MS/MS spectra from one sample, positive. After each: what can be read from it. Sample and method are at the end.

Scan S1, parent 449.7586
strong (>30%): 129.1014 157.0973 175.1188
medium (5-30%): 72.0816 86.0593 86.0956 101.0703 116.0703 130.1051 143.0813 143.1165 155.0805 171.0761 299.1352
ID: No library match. No confident formula. Fragments with one fitting formula: 116.0703 C5H10NO2+, 101.0703 C4H9N2O+, 86.0956 C5H12N+, 86.0593 C4H8NO+, 72.0816 C4H10N+. Often a marker: 86.0956 (leucine or isoleucine immonium); isomers are possible. It comes off at 2.9 min.

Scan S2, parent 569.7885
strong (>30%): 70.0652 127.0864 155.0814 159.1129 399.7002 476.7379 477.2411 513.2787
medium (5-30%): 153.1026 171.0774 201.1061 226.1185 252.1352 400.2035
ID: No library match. No confident formula. Fragments with one fitting formula: 70.0652 C4H8N+. Often a marker: 70.0652 (proline immonium); isomers are possible. It comes off at 2.9 min.

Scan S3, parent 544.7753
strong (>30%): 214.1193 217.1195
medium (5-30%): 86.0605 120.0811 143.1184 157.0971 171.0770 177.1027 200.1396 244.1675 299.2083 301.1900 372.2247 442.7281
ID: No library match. No confident formula. Fragments with one fitting formula: 120.0811 C8H10N+, 86.0605 C4H8NO+. Often a marker: 120.0811 (phenylalanine immonium); isomers are possible. It comes off at 3.0 min.

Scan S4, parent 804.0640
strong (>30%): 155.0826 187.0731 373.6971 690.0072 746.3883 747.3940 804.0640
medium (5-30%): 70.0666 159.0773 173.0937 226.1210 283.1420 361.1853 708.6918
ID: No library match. No confident formula. Fragments with one fitting formula: 70.0666 C4H8N+. Often a marker: 70.0666 (proline immonium); isomers are possible. It comes off at 3.0 min.

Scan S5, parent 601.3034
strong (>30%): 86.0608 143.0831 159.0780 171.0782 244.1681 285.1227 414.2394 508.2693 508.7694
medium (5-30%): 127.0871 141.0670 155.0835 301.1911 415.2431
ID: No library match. No confident formula. Fragments with one fitting formula: 86.0608 C4H8NO+. It comes off at 3.0 min.

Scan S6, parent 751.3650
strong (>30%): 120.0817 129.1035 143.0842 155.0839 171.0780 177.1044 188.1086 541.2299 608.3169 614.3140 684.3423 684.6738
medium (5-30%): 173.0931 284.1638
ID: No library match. No confident formula. It comes off at 3.1 min.

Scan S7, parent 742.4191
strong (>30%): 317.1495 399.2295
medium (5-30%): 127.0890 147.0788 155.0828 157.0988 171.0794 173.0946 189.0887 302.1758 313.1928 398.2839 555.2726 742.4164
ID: Best ion formula, uncertain: C32H56N9O11+. A better scan would help confirm this. Confidence 0.74. It comes off at 3.1 min.
Peak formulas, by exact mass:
742.4164 = precursor
171.0794 = C12H11O+
157.0988 = C7H13N2O2+

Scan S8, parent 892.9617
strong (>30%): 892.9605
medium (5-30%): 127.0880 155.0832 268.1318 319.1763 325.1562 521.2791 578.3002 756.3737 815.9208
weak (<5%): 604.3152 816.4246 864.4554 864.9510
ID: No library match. No confident formula. Fragments with one fitting formula: 127.0880 C6H11N2O+. It comes off at 3.1 min.

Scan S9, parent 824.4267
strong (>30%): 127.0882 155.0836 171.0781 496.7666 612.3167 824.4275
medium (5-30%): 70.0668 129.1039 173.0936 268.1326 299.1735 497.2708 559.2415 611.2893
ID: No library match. No confident formula. Fragments with one fitting formula: 129.1039 C6H13N2O+, 127.0882 C6H11N2O+, 70.0668 C4H8N+. Often a marker: 70.0668 (proline immonium); isomers are possible. It comes off at 3.1 min.

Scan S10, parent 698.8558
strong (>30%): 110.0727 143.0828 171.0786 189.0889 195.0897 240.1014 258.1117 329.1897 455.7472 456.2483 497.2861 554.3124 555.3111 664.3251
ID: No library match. No confident formula. It comes off at 3.1 min.

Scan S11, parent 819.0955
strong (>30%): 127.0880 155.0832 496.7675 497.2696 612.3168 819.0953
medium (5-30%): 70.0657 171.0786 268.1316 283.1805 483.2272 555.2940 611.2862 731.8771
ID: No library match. No confident formula. Fragments with one fitting formula: 127.0880 C6H11N2O+, 70.0657 C4H8N+. Often a marker: 70.0657 (proline immonium); isomers are possible. It comes off at 3.1 min.

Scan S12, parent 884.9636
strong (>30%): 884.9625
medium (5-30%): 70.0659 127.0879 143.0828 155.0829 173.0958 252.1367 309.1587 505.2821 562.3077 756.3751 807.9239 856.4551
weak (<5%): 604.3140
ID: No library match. No confident formula. Fragments with one fitting formula: 70.0659 C4H8N+. Often a marker: 70.0659 (proline immonium); isomers are possible. It comes off at 3.2 min.

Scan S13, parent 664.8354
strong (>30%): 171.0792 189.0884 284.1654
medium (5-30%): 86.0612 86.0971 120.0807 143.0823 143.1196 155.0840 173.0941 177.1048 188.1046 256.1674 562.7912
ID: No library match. No confident formula. Fragments with one fitting formula: 86.0971 C5H12N+, 86.0612 C4H8NO+. Often a marker: 86.0971 (leucine or isoleucine immonium); isomers are possible. It comes off at 3.2 min.

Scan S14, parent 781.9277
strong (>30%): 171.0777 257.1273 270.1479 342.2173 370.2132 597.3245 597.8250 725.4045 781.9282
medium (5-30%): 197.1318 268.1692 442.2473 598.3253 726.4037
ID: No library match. No confident formula. It comes off at 3.2 min.

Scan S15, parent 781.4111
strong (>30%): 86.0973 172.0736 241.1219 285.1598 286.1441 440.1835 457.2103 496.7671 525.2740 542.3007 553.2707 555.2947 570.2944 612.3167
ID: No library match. No confident formula. Fragments with one fitting formula: 86.0973 C5H12N+. Often a marker: 86.0973 (leucine or isoleucine immonium); isomers are possible. It comes off at 3.3 min.

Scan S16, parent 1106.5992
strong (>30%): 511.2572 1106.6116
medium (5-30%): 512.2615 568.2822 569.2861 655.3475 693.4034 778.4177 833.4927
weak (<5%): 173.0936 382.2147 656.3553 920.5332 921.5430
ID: Likely formula C23H40N6O9 ([2M+NH4]+, ion C46H84N13O18+). Another ion of the same compound would help confirm this. Confidence 0.84. It comes off at 3.4 min.
Peak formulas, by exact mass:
1106.6116 = precursor
173.0936 = C7H13N2O3+

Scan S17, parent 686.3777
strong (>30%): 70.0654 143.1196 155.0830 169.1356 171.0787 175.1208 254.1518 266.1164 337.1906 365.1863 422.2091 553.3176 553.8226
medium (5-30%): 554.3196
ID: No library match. No confident formula. Fragments with one fitting formula: 70.0654 C4H8N+. Often a marker: 70.0654 (proline immonium); isomers are possible. It comes off at 3.5 min.

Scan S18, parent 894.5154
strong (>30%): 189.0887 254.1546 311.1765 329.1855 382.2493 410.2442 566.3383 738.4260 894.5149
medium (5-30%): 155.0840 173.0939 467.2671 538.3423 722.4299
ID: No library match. No confident formula. It comes off at 3.5 min.

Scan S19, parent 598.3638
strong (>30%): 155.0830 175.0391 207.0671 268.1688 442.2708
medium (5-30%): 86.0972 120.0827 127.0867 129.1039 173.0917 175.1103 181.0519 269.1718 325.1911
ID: Best ion formula, uncertain: C27H48N7O8+. A better scan would help confirm this. Confidence 0.55. It comes off at 3.5 min.
Peak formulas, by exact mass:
442.2708 = C25H36N3O4+ loss of C2H12N4O4
268.1688 = C18H22NO+
175.0391 = C10H7O3+
173.0917 = C7H13N2O3+
129.1039 = C6H13N2O+
127.0867 = C6H11N2O+
86.0972 = C5H12N+

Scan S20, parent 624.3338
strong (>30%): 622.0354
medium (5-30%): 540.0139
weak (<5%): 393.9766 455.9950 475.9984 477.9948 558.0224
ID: Best ion formula, uncertain: C28H46N7O9+. Another ion of the same compound would help confirm this. Much of the strong signal is not assigned to this ion. It comes off at 3.5 min.

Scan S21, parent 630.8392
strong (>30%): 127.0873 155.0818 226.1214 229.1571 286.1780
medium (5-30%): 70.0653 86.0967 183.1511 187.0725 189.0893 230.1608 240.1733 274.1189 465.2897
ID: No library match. No confident formula. Fragments with one fitting formula: 86.0967 C5H12N+, 70.0653 C4H8N+. Often a marker: 86.0967 (leucine or isoleucine immonium), 70.0653 (proline immonium); isomers are possible. It comes off at 3.7 min.

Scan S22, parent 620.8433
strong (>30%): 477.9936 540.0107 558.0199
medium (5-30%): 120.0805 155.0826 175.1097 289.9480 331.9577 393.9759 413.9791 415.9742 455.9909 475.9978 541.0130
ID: Likely inorganic or metal-containing ion. Confidence 0.80. It comes off at 4.0 min.

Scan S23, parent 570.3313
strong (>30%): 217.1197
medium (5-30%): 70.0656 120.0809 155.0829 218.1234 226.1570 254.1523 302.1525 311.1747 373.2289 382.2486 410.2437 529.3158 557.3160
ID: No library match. Tentative formulas, best first: C35H44N3O4+, score 0.15. Fragments with one fitting formula: 70.0656 C4H8N+. It comes off at 4.1 min.

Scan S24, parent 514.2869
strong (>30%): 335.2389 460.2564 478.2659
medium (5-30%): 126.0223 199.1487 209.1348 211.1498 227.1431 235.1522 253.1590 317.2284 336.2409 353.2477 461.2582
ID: Tentatively 7-oxo-taurodeoxycholate, CC(CCC(=O)NCCS(=O)(=O)O)C1CCC2C3C(=O)CC4CC(O)CCC4(C)C3CC(O)C12C (C26H43NO7S, [M+H]+). Confidence 0.52. It comes off at 4.3 min.
Peak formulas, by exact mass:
478.2659 = C26H40NO5S+ loss of 2 H2O
460.2564 = C26H38NO4S+ loss of 3 H2O
227.1431 = C16H19O+
209.1348 = C13H21S+
199.1487 = C15H19+
126.0223 = C2H8NO3S+
Ranked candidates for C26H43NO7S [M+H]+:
7-oxo-taurodeoxycholate, CC(CCC(=O)NCCS(=O)(=O)O)C1CCC2C3C(=O)CC4CC(O)CCC4(C)C3CC(O)C12C 52%
none of these 48%

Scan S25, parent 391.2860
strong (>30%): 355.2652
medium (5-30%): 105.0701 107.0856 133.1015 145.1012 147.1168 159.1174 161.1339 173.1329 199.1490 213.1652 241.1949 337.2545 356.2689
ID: Composition C24H39O4+; not identified further. Class: Steroids and steroid derivatives. A better scan would help confirm this. Confidence 0.98. It comes off at 4.7 min.
Peak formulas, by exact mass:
355.2652 = C24H35O2+ loss of 2 H2O
337.2545 = C24H33O+ loss of 3 H2O
241.1949 = C18H25+ loss of C6H14O4
213.1652 = C16H21+ loss of C8H18O4
199.1490 = C15H19+ loss of C9H20O4
173.1329 = C13H17+
161.1339 = C12H17+
159.1174 = C12H15+
147.1168 = C11H15+
145.1012 = C11H13+
133.1015 = C10H13+
107.0856 = C8H11+
105.0701 = C8H9+
Ranked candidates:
Apocholic acid, CC(CCC(=O)O)C1CCC2=C3CCC4CC(O)CCC4(C)C3CC(O)C21C as [M+H]+ 18%
7alpha,12alpha-Dihydroxy-5beta-chol-3-en-24-oic Acid, CC(CCC(=O)O)C1CCC2C3C(O)CC4C=CCCC4(C)C3CC(O)C12C as [M+H]+ 7%
cholic acid, CC(CCC(=O)O)C1CCC2C3C(O)CC4CC(O)CCC4(C)C3CC(O)C12C as [M+H-H2O]+ 6%
3a,4b,12a-Trihydroxy-5b-cholanoic acid, CC(CCC(=O)O)C1CCC2C3CCC4C(O)C(O)CCC4(C)C3CC(O)C12C as [M+H-H2O]+ 3%
none of these 66%

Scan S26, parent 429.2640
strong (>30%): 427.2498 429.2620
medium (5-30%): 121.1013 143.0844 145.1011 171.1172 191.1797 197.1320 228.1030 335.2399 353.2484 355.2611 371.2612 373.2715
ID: Composition C24H38NaO5+; not identified further. A better scan would help confirm this. Confidence 0.92. It comes off at 4.7 min.
Peak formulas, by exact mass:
429.2620 = precursor
371.2612 = C24H35O3+ loss of H3NaO2
355.2611 = C22H36NaO2+ loss of C2H2O3
335.2399 = C24H31O+ loss of H7NaO4
191.1797 = C14H23+
171.1172 = C13H15+
145.1011 = C11H13+
121.1013 = C9H13+

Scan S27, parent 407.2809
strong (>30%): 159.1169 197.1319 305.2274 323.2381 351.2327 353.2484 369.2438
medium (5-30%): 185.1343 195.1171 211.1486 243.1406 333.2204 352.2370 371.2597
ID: Composition C24H39O5+; not identified further. Confidence 1.00. It comes off at 4.7 min.
Peak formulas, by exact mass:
371.2597 = C24H35O3+ loss of 2 H2O
353.2484 = C24H33O2+ loss of 3 H2O
323.2381 = C23H31O+ loss of CH8O4
305.2274 = C23H29+ loss of CH10O5
211.1486 = C16H19+ loss of C8H20O5
197.1319 = C15H17+
195.1171 = C15H15+
185.1343 = C14H17+
159.1169 = C12H15+

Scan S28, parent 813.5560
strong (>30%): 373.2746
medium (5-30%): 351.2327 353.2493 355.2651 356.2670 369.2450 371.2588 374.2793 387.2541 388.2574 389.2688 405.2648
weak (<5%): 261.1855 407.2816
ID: Best ion formula, uncertain: C48H77O10+. Confidence 0.71. It comes off at 4.7 min.
Peak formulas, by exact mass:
405.2648 = C24H37O5+
389.2688 = C24H37O4+
387.2541 = C24H35O4+
373.2746 = C24H37O3+
371.2588 = C24H35O3+
355.2651 = C24H35O2+
351.2327 = C24H31O2+

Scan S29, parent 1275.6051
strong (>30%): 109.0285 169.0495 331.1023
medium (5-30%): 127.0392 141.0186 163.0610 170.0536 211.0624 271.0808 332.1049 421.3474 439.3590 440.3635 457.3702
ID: Likely Soyasaponin Af, CC(=O)OCC1OC(OC2C(O)COC(OC3C(O)C(C)(C)CC4C5=CCC6C7(C)CCC(OC8OC(C(=O)O)C(O)C(O)C8OC8OC(CO)C(O)C(O)C8O)C(C)(CO)C7CCC6(C)C5(C)CCC43C)C2O)C(OC(C)=O)C(OC(C)=O)C1OC(C)=O or a close isomer (C61H94O28, [M+H]+). Class: Organooxygen compounds. Confidence 0.78. It comes off at 5.1 min.
Peak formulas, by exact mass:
457.3702 = C30H49O3+
439.3590 = C30H47O2+
331.1023 = C14H19O9+
271.0808 = C12H15O7+
169.0495 = C8H9O4+
163.0610 = C6H11O5+
141.0186 = C6H5O4+
127.0392 = C6H7O3+
109.0285 = C6H5O2+
Ranked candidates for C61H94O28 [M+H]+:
Soyasaponin Af, CC(=O)OCC1OC(OC2C(O)COC(OC3C(O)C(C)(C)CC4C5=CCC6C7(C)CCC(OC8OC(C(=O)O)C(O)C(O)C8OC8OC(CO)C(O)C(O)C8O)C(C)(CO)C7CCC6(C)C5(C)CCC43C)C2O)C(OC(C)=O)C(OC(C)=O)C1OC(C)=O 78%
none of these 22%

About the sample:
Source: Acinonyx jubatus
MS platform: maXis
Study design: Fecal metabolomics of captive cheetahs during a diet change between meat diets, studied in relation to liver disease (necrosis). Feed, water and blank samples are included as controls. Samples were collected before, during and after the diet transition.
Run details: health: unhealthy; material: feces; method: C18 positive ESI maXis; time: Day 4
Data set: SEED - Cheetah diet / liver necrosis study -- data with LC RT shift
